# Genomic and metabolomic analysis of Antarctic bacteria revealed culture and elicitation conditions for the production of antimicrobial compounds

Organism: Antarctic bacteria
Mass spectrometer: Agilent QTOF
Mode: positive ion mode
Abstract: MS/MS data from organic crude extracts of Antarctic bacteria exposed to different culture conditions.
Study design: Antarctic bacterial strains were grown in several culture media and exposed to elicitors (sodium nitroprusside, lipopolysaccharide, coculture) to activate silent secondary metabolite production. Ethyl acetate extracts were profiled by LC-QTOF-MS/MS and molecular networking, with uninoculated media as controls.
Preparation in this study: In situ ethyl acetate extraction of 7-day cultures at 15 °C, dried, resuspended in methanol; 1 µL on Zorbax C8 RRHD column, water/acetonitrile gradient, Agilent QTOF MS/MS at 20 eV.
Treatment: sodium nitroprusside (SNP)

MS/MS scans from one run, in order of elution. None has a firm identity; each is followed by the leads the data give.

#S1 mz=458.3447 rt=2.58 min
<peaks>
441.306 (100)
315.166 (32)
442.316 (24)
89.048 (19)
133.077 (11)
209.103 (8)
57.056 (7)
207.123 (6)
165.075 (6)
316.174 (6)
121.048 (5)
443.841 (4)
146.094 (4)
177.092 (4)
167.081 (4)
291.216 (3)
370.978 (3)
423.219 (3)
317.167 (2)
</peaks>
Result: Best ion formula, uncertain: C25H48NO6+. Another ion of the same compound would help confirm this.

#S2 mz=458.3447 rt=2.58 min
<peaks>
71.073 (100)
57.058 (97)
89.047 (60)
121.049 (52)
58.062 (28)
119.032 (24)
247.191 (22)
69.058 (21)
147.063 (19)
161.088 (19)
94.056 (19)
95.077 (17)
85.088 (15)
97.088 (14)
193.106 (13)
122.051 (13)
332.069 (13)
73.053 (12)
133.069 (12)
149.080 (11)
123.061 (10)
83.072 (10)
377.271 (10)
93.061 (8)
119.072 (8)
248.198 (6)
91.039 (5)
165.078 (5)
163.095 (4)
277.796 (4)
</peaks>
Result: Best ion formula, uncertain: C25H48NO6+. Another ion of the same compound would help confirm this. Estimated probability 0.71.

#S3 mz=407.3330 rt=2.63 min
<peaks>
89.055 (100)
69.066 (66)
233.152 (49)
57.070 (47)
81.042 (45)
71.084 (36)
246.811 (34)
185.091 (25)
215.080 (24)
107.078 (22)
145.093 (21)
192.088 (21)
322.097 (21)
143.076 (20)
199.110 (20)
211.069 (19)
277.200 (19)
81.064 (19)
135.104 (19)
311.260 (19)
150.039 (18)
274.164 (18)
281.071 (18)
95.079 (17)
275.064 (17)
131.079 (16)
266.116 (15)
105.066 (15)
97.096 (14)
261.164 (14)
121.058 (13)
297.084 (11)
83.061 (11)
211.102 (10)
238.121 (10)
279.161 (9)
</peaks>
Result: Best ion formula, uncertain: C22H47O6+. A better scan would help confirm this. Much of the strong signal is not assigned to this ion.

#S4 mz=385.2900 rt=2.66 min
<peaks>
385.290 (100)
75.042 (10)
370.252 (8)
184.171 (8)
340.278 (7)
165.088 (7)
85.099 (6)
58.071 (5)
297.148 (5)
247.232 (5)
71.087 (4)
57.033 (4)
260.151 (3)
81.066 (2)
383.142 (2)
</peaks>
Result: Ion formula C20H42NaO5+; adduct and structure open. Another ion of the same compound would help confirm this.

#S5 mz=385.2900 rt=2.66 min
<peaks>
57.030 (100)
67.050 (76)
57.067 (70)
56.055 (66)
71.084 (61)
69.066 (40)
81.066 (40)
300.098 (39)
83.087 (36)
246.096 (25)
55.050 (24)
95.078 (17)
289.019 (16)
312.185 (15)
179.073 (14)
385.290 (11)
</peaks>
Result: Best ion formula, uncertain: C20H42NaO5+. Another ion of the same compound would help confirm this. Much of the strong signal is not assigned to this ion.

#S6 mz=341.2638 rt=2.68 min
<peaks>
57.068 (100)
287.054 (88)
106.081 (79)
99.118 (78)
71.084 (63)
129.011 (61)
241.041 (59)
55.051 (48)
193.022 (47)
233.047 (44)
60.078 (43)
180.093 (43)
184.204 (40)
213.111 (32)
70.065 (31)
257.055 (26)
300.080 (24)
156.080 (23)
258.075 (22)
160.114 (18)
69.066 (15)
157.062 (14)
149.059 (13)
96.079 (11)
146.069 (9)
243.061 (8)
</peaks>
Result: Small ions: 99.118 C7H15+, 71.084 C5H11+, 57.068 C4H9+. No formula scored well. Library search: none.

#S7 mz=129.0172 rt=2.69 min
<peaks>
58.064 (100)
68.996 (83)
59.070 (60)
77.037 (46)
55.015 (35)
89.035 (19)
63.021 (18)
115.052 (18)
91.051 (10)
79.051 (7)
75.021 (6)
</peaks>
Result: Precursor loses C2H4O2 to 68.996. Ion formula C5H5O4+; adduct and structure open. A better scan would help confirm this. Much of the strong signal is not assigned to this ion.

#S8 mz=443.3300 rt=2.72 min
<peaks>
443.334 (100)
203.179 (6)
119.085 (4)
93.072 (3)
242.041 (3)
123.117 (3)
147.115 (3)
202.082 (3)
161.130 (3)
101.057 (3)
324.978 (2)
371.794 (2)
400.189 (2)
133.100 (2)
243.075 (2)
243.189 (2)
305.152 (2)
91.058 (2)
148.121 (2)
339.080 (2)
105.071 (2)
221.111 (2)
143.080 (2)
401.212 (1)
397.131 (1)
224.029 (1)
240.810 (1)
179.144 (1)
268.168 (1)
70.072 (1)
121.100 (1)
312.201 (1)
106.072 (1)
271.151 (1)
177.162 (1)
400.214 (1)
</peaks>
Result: Reads as siloxane background ion. A better scan would help confirm this. Estimated probability 0.93.

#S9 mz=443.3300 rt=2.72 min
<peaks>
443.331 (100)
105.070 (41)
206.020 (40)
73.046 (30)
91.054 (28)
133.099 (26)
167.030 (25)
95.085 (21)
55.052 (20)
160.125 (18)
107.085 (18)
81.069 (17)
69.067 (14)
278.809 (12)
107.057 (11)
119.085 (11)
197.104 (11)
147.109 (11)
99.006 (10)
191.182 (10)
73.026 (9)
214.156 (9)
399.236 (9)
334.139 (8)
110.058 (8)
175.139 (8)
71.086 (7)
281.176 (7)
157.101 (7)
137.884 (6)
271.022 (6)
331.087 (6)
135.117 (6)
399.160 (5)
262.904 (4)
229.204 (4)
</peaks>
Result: Reads as siloxane background ion. A better scan would help confirm this. Estimated probability 0.93.

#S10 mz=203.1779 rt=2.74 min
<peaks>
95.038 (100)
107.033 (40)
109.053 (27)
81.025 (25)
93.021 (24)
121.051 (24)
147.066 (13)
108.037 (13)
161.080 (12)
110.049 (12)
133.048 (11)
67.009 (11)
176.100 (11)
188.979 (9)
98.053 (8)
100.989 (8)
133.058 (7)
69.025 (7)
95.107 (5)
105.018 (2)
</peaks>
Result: Best ion formula, uncertain: C15H23+. A better scan would help confirm this. Much of the strong signal is not assigned to this ion.

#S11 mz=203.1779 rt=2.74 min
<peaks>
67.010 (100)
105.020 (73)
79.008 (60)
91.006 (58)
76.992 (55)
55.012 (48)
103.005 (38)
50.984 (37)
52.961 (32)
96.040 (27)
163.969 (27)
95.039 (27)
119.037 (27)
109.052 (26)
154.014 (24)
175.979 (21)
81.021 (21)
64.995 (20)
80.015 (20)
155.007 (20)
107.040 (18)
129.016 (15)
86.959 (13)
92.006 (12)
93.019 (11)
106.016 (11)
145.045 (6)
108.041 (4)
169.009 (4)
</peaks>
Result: Best ion formula, uncertain: C15H23+. A better scan would help confirm this. Much of the strong signal is not assigned to this ion.

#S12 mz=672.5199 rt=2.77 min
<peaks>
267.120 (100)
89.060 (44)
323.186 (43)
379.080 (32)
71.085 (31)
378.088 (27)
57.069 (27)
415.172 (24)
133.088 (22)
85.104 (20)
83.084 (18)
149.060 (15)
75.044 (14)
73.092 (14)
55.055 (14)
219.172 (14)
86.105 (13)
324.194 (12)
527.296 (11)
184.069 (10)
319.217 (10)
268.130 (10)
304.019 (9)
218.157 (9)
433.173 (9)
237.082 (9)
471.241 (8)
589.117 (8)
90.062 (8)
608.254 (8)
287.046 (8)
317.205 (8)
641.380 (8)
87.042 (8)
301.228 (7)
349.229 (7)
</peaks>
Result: Small ions: 89.060 C4H9O2+, 71.085 C5H11+, 57.069 C4H9+. Commonly read as 89.060 (polyethylene glycol unit), though other structures fit. No formula scored well. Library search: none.

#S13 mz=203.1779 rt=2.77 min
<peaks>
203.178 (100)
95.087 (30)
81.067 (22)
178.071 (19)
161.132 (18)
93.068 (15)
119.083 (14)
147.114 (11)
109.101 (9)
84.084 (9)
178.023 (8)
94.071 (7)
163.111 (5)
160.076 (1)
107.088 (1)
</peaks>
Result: Precursor loses C3H6 to 161.132, C4H8 to 147.114. Main product ions: 161.132 C12H17+, 109.101 C8H13+. Best ion formula, uncertain: C15H23+.

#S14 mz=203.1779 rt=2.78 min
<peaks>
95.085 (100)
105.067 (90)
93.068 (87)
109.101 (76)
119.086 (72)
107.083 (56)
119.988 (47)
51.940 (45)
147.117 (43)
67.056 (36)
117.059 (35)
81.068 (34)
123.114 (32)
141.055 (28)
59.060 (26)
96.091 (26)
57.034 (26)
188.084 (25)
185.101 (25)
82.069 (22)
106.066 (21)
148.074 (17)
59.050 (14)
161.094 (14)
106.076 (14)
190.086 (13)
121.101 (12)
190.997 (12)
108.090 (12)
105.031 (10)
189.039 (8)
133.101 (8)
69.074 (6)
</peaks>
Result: Main product ions: 147.117 C11H15+, 121.101 C9H13+, 119.086 C9H11+, 109.101 C8H13+, 95.085 C7H11+, 81.068 C6H9+. Ion formula C15H23+; adduct and structure open. Much of the strong signal is not assigned to this ion.

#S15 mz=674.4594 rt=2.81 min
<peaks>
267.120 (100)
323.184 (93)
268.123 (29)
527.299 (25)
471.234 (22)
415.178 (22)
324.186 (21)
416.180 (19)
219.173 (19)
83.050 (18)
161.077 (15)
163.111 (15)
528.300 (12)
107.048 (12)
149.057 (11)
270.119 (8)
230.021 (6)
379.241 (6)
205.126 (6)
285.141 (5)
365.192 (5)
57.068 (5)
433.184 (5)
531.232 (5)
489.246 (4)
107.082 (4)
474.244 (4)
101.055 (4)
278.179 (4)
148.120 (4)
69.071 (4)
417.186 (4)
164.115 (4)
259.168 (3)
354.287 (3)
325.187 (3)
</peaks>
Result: Main product ions: 323.184 C18H27O5+, 267.120 C14H19O5+, 219.173 C15H23O+, 83.050 C5H7O+. [M+NH4]+ of C39H60O8, probably CC(C)(C)c1cc(CCC(=O)OCC(CO)(CO)COC(=O)CCc2cc(C(C)(C)C)c(O)c(C(C)(C)C)c2)cc(C(C)(C)C)c1O. Class: Benzene and substituted derivatives. Estimated probability 0.74.
Candidates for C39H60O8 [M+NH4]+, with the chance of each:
CC(C)(C)c1cc(CCC(=O)OCC(CO)(CO)COC(=O)CCc2cc(C(C)(C)C)c(O)c(C(C)(C)C)c2)cc(C(C)(C)C)c1O, p=0.74
something else, p=0.26

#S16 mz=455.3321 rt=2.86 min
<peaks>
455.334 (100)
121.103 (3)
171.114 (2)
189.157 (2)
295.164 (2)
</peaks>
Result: Best ion formula, uncertain: C24H48NaO6+. A better scan would help confirm this.
